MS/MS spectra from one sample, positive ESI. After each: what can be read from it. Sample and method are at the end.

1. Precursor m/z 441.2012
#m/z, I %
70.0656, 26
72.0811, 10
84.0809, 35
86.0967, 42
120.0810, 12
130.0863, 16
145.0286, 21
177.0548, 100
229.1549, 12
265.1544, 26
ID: Likely Diferuloyl putrescine, COc1cc(C=CC(=O)NCCCCNC(=O)C=Cc2ccc(O)c(OC)c2)ccc1O (C24H28N2O6, [M+H]+). Likely class: Cinnamic acids and derivatives. Confidence 0.88. Eluted at 3.3 min.
Assigned peaks: 70.0656 C4H8N+; 72.0811 C4H10N+; 84.0809 C5H10N+; 86.0967 C5H12N+; 130.0863 C6H12NO2+; 145.0286 C9H5O2+; 177.0548 C10H9O3+ feruloyl acylium; 229.1549 C11H21N2O3+; 265.1544 C14H21N2O3+ (*NCCCCNC(=O)C=Cc1ccc(O)c(OC)c1)
Ranked candidates for C24H28N2O6 [M+H]+: Diferuloyl putrescine, COc1cc(C=CC(=O)NCCCCNC(=O)C=Cc2ccc(O)c(OC)c2)ccc1O: 88%; not listed: 12%

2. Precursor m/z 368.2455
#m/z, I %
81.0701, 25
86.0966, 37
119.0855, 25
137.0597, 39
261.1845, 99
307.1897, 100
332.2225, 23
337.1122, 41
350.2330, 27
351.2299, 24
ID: Small ions: 119.0855 C9H11+, 86.0966 C5H12N+, 81.0701 C6H9+. Possible markers: 86.0966 (leucine or isoleucine immonium). Eluted at 3.5 min.

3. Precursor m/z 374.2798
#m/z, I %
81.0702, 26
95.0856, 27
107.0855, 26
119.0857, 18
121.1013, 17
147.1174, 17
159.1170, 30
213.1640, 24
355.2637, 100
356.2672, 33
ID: Small ions: 159.1170 C12H15+, 147.1174 C11H15+, 121.1013 C9H13+, 119.0857 C9H11+, 107.0855 C8H11+, 95.0856 C7H11+, 81.0702 C6H9+. Eluted at 3.5 min.

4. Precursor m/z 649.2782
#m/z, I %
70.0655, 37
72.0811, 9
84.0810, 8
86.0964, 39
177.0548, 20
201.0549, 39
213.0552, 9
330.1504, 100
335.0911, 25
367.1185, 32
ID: Likely formula C35H40N2O10 ([M+H]+, ion C35H41N2O10+). A better scan would help confirm this. Confidence 0.78. Eluted at 3.5 min.
Assigned peaks: 70.0655 C4H8N+; 72.0811 C4H10N+; 84.0810 C5H10N+; 86.0964 C5H12N+; 177.0548 C10H9O3+; 201.0549 C12H9O3+; 213.0552 C13H9O3+; 330.1504 C22H20NO2+; 335.0911 C20H15O5+; 367.1185 C21H19O6+

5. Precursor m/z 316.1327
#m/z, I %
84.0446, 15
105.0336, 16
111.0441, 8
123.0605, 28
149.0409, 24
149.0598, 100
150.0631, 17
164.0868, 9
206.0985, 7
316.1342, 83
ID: Small ions: 84.0446 C4H6NO+. Eluted at 3.7 min.

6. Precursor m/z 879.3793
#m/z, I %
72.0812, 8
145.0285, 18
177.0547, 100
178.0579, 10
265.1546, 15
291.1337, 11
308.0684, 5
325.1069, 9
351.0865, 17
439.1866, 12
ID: Ion formula probably C48H55N4O12+. Confidence 0.89. Eluted at 3.8 min.
Assigned peaks: 72.0812 C4H10N+; 145.0285 C9H5O2+; 177.0547 C10H9O3+; 265.1546 C14H21N2O3+; 291.1337 C15H19N2O4+; 439.1866 C24H27N2O6+

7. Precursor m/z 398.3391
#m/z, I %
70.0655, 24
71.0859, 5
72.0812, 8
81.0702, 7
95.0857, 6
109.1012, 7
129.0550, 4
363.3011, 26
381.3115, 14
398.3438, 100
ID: Ranked ion formulas (unconfirmed): C22H44N3O3+ (92% of fragment height). Top candidate: [M+H]+ of C22H43N3O3. Assuming C22H44N3O3+: assigned ions: 381.3115 C22H41N2O3+, 363.3011 C22H39N2O2+, 129.0550 C6H9O3+, 109.1012 C8H13+, 95.0857 C7H11+, 81.0702 C6H9+, 72.0812 C4H10N+, 71.0859 C5H11+, 70.0655 C4H8N+. Neutral losses: NH3 to 381.3115, H2O + NH3 to 363.3011. Eluted at 3.9 min.

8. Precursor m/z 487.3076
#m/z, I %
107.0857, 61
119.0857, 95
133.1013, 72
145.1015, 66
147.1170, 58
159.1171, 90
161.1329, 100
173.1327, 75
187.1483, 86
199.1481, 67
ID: Small ions: 173.1327 C13H17+, 161.1329 C12H17+, 159.1171 C12H15+, 147.1170 C11H15+, 145.1015 C11H13+, 133.1013 C10H13+, 119.0857 C9H11+, 107.0857 C8H11+. Eluted at 4.1 min.

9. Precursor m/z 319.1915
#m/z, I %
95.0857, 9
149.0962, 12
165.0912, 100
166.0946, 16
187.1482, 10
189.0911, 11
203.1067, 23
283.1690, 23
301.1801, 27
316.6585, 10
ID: Likely formula C19H26O4 ([M+H]+, ion C19H27O4+). Confidence 0.83. Eluted at 4.4 min.
Assigned peaks: 95.0857 C7H11+; 149.0962 C10H13O+; 165.0912 C10H13O2+; 187.1482 C14H19+; 189.0911 C12H13O2+; 203.1067 C13H15O2+; 283.1690 C19H23O2+ (loss of 2 H2O); 301.1801 C19H25O3+ (loss of H2O)
Ranked candidates for C19H26O4 [M+H]+: Cc1c(C)c2c(c(C)c1O)C=CC(C)(CCCC(C)C(=O)O)O2 (in silico): 12%; not listed: 88%

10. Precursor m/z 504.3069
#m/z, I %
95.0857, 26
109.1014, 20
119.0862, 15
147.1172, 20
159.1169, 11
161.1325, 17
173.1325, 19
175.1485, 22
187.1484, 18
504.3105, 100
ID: Ranked ion formulas (unconfirmed): C25H47NO7P+ (100% of fragment height). Small ions: 173.1325 C13H17+, 161.1325 C12H17+, 159.1169 C12H15+, 147.1172 C11H15+, 119.0862 C9H11+, 109.1014 C8H13+, 95.0857 C7H11+. Eluted at 4.5 min.

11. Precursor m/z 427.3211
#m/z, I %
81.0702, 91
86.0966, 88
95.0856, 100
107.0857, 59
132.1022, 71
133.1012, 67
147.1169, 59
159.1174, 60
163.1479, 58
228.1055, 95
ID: Small ions: 163.1479 C12H19+, 159.1174 C12H15+, 147.1169 C11H15+, 133.1012 C10H13+, 107.0857 C8H11+, 95.0856 C7H11+, 86.0966 C5H12N+, 81.0702 C6H9+. Possible markers: 86.0966 (leucine or isoleucine immonium). Eluted at 4.5 min.

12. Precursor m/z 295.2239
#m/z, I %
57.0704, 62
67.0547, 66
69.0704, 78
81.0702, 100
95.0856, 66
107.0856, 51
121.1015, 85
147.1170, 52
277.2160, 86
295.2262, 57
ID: Small ions: 95.0856 C7H11+, 81.0702 C6H9+, 69.0704 C5H9+, 67.0547 C5H7+, 57.0704 C4H9+. Eluted at 4.5 min.

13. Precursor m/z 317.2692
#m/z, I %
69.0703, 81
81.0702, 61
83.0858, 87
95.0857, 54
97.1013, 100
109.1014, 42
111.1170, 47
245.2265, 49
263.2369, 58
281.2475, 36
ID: [M+H]+ of C18H36O4; probably 9,10-Dihydroxystearic acid, CCCCCCCCC(O)C(O)CCCCCCCC(=O)O or a near isomer. Likely class: Fatty Acyls. Confidence 0.84. Eluted at 4.5 min.
Assigned peaks: 69.0703 C5H9+; 81.0702 C6H9+; 83.0858 C6H11+; 95.0857 C7H11+; 97.1013 C7H13+; 109.1014 C8H13+; 111.1170 C8H15+; 245.2265 C18H29+ (loss of H8O4); 263.2369 C18H31O+ (loss of 3 H2O); 281.2475 C18H33O2+ (loss of 2 H2O)

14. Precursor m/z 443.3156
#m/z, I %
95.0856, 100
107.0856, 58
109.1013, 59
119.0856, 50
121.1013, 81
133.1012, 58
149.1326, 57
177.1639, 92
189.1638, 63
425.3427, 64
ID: Likely formula C28H42O4 ([M+H]+, ion C28H43O4+). Confidence 0.82. Eluted at 4.9 min.
Assigned peaks: 95.0856 C7H11+; 107.0856 C8H11+; 109.1013 C8H13+; 119.0856 C9H11+; 121.1013 C9H13+; 133.1012 C10H13+; 149.1326 C11H17+; 177.1639 C13H21+; 189.1638 C14H21+
Ranked candidates for C28H42O4 [M+H]+: Triptocalline A, CC1=C2CCC3C(C)(CCC4(C)C5CC(C)C(=O)C(O)C5(C)CCC34C)C2CC(O)C1=O: 11%; Ilekudinnol B, C=C1C(O)C(O)CC2(C)C1CCC1C3CCC4(C(=O)O)CCC(C)C(C)C4C3=CCC12C: 6%; not listed: 83%

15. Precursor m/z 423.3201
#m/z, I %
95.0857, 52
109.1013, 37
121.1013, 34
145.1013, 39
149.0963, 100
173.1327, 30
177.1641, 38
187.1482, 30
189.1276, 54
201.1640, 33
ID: Ion formula probably C24H43N2O4+. The call may need more than this one scan. Confidence 0.53. Eluted at 5.1 min.
Assigned peaks: 95.0857 C7H11+; 109.1013 C8H13+; 121.1013 C9H13+; 145.1013 C11H13+; 149.0963 C10H13O+; 173.1327 C13H17+; 177.1641 C13H21+; 187.1482 C14H19+; 189.1276 C13H17O+; 201.1640 C15H21+

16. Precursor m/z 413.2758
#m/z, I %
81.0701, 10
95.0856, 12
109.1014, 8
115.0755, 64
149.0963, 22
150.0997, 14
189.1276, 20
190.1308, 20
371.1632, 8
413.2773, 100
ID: Likely formula C23H38N2O3 ([M+Na]+, ion C23H38N2NaO3+). Another ion of the same compound would help confirm this. Confidence 0.79. Eluted at 5.1 min.
Assigned peaks: 81.0701 C6H9+; 95.0856 C7H11+; 109.1014 C8H13+; 115.0755 C6H11O2+; 149.0963 C10H13O+; 189.1276 C13H17O+; 413.2773 C23H38N2NaO3+ precursor

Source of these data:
Species: Mus musculus
Instrument: QExactive
Study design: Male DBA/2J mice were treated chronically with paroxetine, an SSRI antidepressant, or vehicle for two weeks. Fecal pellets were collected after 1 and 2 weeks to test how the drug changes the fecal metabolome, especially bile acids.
Time: 2 weeks
Strain: DBA/2J
Material: feces
Data set: Mouse Paroxetine administration
